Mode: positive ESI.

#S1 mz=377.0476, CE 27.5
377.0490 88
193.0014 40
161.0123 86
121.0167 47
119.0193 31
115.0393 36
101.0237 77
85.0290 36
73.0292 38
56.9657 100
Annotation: Small ions: 115.0393 C5H7O3+, 101.0237 C4H5O3+.

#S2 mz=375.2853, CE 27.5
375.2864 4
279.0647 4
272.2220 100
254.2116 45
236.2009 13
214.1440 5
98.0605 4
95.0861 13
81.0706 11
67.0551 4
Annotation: Candidate ion formulas, none certain: C19H39N2O5+ (48% of fragment height). The first would be C19H38N2O5 as [M+H]+.

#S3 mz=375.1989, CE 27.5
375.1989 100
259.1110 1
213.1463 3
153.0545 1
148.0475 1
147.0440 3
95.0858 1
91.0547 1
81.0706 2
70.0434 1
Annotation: Precursor loses C6H10O5 to 213.1463. Small ions: 153.0545 C8H9O3+, 95.0858 C7H11+.

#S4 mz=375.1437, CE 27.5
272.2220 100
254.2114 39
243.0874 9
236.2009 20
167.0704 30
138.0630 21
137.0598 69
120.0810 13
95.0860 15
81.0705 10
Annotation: Small ions: 167.0704 C9H11O3+, 137.0598 C8H9O2+, 120.0810 C8H10N+, 95.0860 C7H11+.

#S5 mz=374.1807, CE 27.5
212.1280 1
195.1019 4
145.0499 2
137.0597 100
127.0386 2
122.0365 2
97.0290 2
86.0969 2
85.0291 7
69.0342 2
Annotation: Tentatively Zingerone I(2)-glucopyranoside, COc1cc(CCC(C)=O)ccc1OC1OC(CO)C(O)C(O)C1O or a related isomer (C17H24O8, [M+NH4]+). Class: Organooxygen compounds. (p = 0.68).
Candidates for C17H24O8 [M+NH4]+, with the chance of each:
  Zingerone I(2)-glucopyranoside, COc1cc(CCC(C)=O)ccc1OC1OC(CO)C(O)C(O)C1O 0.68
  none of these 0.32

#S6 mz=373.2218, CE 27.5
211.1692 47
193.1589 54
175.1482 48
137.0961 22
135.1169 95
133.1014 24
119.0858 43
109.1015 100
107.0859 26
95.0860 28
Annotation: Precursor loses C6H10O5 to 211.1692, C6H12O6 to 193.1589. Ion C19H33O7+, likely [M+H]+ of C19H32O7; structure open. Class: Fatty Acyls. (p = 0.97).
Candidates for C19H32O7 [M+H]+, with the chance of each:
  CC1=CC(=O)CC(C)(C)C1CCC(C)OC1OC(CO)C(O)C(O)C1O 0.12
  none of these 0.88

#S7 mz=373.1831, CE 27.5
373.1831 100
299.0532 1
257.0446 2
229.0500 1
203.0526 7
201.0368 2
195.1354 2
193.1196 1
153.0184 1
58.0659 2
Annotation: Precursor loses C6H12O6 to 193.1196.

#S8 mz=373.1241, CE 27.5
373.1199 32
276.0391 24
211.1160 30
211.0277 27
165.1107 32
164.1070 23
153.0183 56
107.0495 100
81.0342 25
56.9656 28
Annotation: Small ions: 164.1070 C10H14NO+, 107.0495 C7H7O+.

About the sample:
Organism listed for the study: Cheniella glauca
Instrument: Q Exactive
Title: Reference metabolome of Cheniella glauca, several tissues, redundant spectra removed
